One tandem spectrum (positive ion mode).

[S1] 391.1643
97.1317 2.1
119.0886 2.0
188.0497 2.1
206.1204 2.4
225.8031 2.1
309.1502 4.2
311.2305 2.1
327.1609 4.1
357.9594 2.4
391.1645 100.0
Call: Ion formula probably C21H24N2NaO4+. This ion alone may not settle the call. Observed at 5.1 min.

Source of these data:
Sample origin: Methylobacter tundripaludum
Acquired on: Q-Exactive
Preparation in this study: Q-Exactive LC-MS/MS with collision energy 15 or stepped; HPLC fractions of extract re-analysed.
Project: Methylobacter Natural Product Discovery
Tags: Natural Products, Mass spectrometry, MS/MS, Discovery
Repository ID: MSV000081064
